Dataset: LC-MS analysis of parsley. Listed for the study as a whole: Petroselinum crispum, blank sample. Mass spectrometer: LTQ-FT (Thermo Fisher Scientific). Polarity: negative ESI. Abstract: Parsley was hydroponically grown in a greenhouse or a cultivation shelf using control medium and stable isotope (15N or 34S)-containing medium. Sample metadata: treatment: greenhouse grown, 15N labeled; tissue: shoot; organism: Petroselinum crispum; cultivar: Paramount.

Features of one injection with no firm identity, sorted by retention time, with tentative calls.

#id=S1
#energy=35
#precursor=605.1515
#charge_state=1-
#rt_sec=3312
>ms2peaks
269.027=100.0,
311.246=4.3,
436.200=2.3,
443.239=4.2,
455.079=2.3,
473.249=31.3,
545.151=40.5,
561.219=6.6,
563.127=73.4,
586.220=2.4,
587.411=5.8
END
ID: Best ion formula, uncertain: C28H29O15-. A better scan would help confirm this. Some main peaks are unassigned, so the spectrum may be mixed.

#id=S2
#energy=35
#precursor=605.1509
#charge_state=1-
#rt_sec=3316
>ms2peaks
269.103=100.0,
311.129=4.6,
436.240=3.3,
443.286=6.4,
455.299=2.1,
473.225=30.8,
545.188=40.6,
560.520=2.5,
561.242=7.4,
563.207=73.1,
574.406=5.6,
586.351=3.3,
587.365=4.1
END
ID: Best ion formula, uncertain: C28H29O15-. A better scan would help confirm this. Some main peaks are unassigned, so the spectrum may be mixed.

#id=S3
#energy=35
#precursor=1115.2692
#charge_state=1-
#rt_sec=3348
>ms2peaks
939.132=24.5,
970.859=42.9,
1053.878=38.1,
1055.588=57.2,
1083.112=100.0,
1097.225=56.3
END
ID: Best ion formula, uncertain: C54H51O26-. A better scan would help confirm this. Some main peaks are unassigned, so the spectrum may be mixed.

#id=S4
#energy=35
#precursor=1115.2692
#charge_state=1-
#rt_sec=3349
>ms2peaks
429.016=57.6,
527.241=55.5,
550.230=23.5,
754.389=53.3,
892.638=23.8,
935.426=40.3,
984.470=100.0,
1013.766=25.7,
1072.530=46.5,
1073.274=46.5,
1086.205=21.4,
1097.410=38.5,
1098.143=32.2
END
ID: Best ion formula, uncertain: C54H51O26-. A better scan would help confirm this. Some main peaks are unassigned, so the spectrum may be mixed.

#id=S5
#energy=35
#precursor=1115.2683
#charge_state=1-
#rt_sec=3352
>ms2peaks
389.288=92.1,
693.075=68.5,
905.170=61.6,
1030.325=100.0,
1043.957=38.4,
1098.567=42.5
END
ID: Best ion formula, uncertain: C54H51O26-. A better scan would help confirm this.

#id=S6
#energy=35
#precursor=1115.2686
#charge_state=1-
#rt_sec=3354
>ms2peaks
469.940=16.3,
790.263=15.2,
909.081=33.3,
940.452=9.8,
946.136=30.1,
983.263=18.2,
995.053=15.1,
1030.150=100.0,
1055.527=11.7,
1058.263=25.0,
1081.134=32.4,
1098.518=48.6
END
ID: Best ion formula, uncertain: C54H51O26-. A better scan would help confirm this. Some main peaks are unassigned, so the spectrum may be mixed.

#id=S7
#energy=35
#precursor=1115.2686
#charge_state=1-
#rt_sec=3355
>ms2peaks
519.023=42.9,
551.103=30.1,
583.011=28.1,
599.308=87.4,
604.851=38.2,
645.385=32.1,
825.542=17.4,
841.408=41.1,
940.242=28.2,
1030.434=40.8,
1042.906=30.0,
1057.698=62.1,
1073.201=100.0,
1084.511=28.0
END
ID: Best ion formula, uncertain: C54H51O26-. A better scan would help confirm this. Some main peaks are unassigned, so the spectrum may be mixed.

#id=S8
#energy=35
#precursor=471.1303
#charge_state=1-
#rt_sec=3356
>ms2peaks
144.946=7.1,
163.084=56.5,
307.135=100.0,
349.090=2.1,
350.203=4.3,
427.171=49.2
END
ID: Composition C24H23O10-; not identified further. A better scan would help confirm this.

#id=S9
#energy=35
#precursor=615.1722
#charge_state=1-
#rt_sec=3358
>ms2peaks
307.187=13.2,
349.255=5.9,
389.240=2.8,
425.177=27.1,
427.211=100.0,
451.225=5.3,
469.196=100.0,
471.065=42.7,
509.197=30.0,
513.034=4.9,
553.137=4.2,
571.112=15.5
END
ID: Tentative formulas, best first: C22H37N2O14P2- 0.14. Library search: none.

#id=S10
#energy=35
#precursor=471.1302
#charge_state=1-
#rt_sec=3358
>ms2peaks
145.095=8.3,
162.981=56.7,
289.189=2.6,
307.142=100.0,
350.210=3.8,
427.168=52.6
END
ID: Composition C24H23O10-; not identified further. A better scan would help confirm this. Some main peaks are unassigned, so the spectrum may be mixed.

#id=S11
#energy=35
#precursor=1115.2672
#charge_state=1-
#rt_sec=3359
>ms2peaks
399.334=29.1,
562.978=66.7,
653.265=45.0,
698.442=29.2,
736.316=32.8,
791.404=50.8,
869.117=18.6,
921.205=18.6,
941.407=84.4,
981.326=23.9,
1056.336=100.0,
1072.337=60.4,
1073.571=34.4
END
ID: Best ion formula, uncertain: C54H51O26-. A better scan would help confirm this. Some main peaks are unassigned, so the spectrum may be mixed.

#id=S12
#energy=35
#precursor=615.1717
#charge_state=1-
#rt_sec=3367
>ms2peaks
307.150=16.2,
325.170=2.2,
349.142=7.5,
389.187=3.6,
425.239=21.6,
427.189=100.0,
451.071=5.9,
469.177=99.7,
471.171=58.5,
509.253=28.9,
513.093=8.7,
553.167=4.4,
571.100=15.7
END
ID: Tentative formulas, best first: C22H37N2O14P2- 0.33. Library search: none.

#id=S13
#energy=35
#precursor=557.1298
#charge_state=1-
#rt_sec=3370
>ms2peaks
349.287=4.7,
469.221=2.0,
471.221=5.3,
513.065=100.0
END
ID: Tentative formulas, best first: C27H25O13- 0.66. If right, neutral C27H26O13, [M-H]-. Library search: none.

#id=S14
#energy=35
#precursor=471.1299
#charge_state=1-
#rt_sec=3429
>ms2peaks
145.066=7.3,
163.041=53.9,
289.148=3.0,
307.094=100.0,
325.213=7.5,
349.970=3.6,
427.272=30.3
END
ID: Composition C24H23O10-; not identified further. A better scan would help confirm this. Some main peaks are unassigned, so the spectrum may be mixed.

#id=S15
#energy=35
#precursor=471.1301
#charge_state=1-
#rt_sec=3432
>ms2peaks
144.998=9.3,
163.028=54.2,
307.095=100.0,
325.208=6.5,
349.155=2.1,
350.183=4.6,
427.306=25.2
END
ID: Composition C24H23O10-; not identified further. A better scan would help confirm this.

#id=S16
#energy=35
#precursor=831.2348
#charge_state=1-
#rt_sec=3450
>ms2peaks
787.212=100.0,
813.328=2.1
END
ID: Best ion formula, uncertain: C39H43O20-. A better scan would help confirm this.

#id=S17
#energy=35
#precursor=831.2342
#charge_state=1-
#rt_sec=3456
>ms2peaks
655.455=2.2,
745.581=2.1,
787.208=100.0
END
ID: Best ion formula, uncertain: C39H43O20-. A better scan would help confirm this.

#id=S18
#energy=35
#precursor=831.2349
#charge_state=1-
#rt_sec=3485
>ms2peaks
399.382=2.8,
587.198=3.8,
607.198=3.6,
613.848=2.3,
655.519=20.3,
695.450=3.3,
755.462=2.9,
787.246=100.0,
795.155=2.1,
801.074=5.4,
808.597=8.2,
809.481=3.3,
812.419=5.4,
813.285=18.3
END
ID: Losses from the precursor: CO2 to 787.246. Best ion formula, uncertain: C39H43O20-.

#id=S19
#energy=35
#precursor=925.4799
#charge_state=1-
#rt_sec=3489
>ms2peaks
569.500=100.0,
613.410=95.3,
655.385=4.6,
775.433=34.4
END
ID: Main product ions: 775.433 C35H67O18-, 655.385 C38H55O9-, 613.410 C37H57O7-. Best ion formula, uncertain: C47H73O18-.
Candidates for C47H74O18 [M-H]-, with the chance of each: CC1(C)CCC2(C(=O)O)CCC3(C)C(=CCC4C5(C)CCC(OC6OC(C(=O)O)C(OC7OC(CO)C(O)C7O)C(OC7OC(CO)C(O)C(O)C7O)C6O)C(C)(C)C5CCC43C)C2C1: 0.22; CC1(C)CCC2(C(=O)O)CCC3(C)C(=CCC4C5(C)CCC(OC6OC(C(=O)O)C(O)C(OC7OCC(O)C(O)C7O)C6OC6OC(CO)C(O)C(O)C6O)C(C)(C)C5CCC43C)C2C1: 0.09; Tarasaponin I, CC1(C)CCC2(C(=O)O)CCC3(C)C(=CCC4C5(C)CCC(OC6OC(C(=O)O)C(OC7OCC(O)C(O)C7O)C(OC7OC(CO)C(O)C(O)C7O)C6O)C(C)(C)C5CCC43C)C2C1: 0.08; Durupcoside A, CC1(C)CCC2(C(=O)O)CCC3(C)C(=CCC4C5(C)CCC(OC6OC(C(=O)O)C(OC7OC(CO)C(O)C7O)C(O)C6OC6OC(CO)C(O)C(O)C6O)C(C)(C)C5CCC43C)C2C1: 0.06; CC1(C)CCC2(C(=O)OC3OC(CO)C(O)C(O)C3O)CCC3(C)C(=CCC4C5(C)CCC(OC6OC(C(=O)O)C(OC7OCC(O)(CO)C7O)C(O)C6O)C(C)(C)C5CCC43C)C2C1: 0.04; other: 0.51

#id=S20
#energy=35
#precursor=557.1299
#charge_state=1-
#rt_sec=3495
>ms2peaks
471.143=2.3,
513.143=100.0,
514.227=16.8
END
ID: Tentative formulas, best first: C28H29O8S2- 0.49. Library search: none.

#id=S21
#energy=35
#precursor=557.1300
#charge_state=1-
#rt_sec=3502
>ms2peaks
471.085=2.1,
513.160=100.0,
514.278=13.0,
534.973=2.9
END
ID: Tentative formulas, best first: C28H29O8S2- 0.15. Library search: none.

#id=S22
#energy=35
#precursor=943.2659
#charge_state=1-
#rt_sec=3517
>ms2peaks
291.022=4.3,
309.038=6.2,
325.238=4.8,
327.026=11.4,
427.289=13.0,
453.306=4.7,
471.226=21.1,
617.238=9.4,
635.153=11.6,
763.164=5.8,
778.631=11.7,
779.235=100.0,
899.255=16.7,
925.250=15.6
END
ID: Best ion formula, uncertain: C48H47O20-. A better scan would help confirm this.

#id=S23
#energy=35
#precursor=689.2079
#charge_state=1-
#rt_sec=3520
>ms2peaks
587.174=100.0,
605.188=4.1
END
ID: Best ion formula, uncertain: C33H37O16-. A better scan would help confirm this.

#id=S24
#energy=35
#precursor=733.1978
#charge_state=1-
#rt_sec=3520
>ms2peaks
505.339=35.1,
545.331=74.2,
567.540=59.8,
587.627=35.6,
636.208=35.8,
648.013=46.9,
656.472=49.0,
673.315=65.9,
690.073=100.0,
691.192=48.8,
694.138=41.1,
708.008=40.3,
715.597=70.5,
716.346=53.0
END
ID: Best ion formula, uncertain: C34H37O18-. Some main peaks are unassigned, so the spectrum may be mixed.

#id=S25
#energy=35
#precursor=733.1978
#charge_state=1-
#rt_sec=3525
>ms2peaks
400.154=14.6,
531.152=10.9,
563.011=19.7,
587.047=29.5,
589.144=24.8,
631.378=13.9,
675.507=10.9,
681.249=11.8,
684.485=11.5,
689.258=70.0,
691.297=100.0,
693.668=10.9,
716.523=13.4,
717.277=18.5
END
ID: Best ion formula, uncertain: C34H37O18-. Some main peaks are unassigned, so the spectrum may be mixed.

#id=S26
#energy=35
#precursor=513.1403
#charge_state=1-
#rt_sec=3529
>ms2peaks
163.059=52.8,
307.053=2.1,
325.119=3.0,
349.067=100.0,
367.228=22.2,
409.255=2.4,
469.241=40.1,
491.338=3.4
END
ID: Composition C26H25O11-; not identified further. A better scan would help confirm this. Some main peaks are unassigned, so the spectrum may be mixed.

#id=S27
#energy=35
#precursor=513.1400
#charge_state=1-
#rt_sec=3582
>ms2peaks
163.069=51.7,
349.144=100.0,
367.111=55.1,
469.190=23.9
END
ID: Tentative formulas, best first: C18H31N2O11P2- 0.14. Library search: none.

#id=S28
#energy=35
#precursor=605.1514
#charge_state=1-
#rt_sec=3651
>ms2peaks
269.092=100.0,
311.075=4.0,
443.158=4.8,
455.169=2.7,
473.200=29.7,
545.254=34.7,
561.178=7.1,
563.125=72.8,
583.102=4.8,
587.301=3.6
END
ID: Composition C28H29O15-; not identified further. A better scan would help confirm this. Some main peaks are unassigned, so the spectrum may be mixed.

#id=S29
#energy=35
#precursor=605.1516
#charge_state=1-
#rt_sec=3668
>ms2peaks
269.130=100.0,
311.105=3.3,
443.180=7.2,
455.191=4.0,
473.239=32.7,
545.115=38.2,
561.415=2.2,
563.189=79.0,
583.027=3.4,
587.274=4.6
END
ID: Composition C28H29O15-; not identified further. A better scan would help confirm this. Some main peaks are unassigned, so the spectrum may be mixed.
